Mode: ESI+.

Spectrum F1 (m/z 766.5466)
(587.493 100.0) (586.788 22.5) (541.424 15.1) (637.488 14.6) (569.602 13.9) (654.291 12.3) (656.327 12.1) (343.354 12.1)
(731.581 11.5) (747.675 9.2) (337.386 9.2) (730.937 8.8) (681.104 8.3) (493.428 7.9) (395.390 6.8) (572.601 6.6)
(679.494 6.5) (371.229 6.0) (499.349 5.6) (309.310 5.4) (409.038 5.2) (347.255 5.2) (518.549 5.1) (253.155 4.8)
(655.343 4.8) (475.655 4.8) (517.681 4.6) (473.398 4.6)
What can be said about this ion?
Ion formula probably C43H76NO10+. Estimated probability 0.54. RT = 54.5 min Energy setting: 35.
Fragment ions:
m/z 337.386 C24H49+
m/z 343.354 C22H47O2+
m/z 371.229 C16H35O9+
m/z 395.390 C26H51O2+
m/z 473.398 C31H53O3+
m/z 499.349 C24H51O10+
m/z 541.424 C35H57O4+
m/z 587.493 C34H67O7+ (loss of C9H9NO3)

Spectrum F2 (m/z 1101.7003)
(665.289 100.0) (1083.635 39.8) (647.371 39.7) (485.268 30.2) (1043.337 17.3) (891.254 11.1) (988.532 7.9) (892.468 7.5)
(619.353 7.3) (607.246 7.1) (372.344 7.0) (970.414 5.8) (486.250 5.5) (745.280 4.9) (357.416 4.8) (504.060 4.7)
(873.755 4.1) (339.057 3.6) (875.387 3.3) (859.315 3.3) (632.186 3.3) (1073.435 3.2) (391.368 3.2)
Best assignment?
Tentatively Aureobasidin A, CCC(C)C1NC(=O)C2CCCN2C(=O)C(Cc2ccccc2)N(C)C(=O)C(Cc2ccccc2)NC(=O)C(C(C)C)N(C)C(=O)C(C(C)CC)OC(=O)C(C(C)(C)O)N(C)C(=O)C(CC(C)C)NC(=O)C(C(C)C)N(C)C1=O or a related isomer (C60H92N8O11, [M+H]+). A better scan would help confirm this. Estimated probability 0.52. RT = 54.7 min Energy setting: 35.
Possible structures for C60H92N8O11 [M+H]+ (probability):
Aureobasidin A, CCC(C)C1NC(=O)C2CCCN2C(=O)C(Cc2ccccc2)N(C)C(=O)C(Cc2ccccc2)NC(=O)C(C(C)C)N(C)C(=O)C(C(C)CC)OC(=O)C(C(C)(C)O)N(C)C(=O)C(CC(C)C)NC(=O)C(C(C)C)N(C)C1=O: 52%
CCC(C)C1OC(=O)C(C(C)(C)O)N(C)C(=O)C(CC(C)C)NC(=O)C(C(C)C)N(C)C(=O)C(CC(C)C)NC(=O)C2CCCN2C(=O)C(Cc2ccccc2)N(C)C(=O)C(Cc2ccccc2)NC(=O)C(C(C)C)N(C)C1=O: 3%
something else: 45%

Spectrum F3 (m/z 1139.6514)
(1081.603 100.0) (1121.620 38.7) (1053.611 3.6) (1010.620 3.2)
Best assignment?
Tentatively Aureobasidin A, CCC(C)C1NC(=O)C2CCCN2C(=O)C(Cc2ccccc2)N(C)C(=O)C(Cc2ccccc2)NC(=O)C(C(C)C)N(C)C(=O)C(C(C)CC)OC(=O)C(C(C)(C)O)N(C)C(=O)C(CC(C)C)NC(=O)C(C(C)C)N(C)C1=O or a related isomer (C60H92N8O11, [M+K]+). Another ion of the same compound would help confirm this. Estimated probability 0.52. RT = 54.8 min Energy setting: 35.

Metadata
Study organism: Brassica oleracea var. capitata
Instrument: LTQ-FT (Thermo Fisher Scientific)
Sample: organism: Brassica oleracea var. capitata; cultivar: YR Tenkuu; tissue: leaf
Study: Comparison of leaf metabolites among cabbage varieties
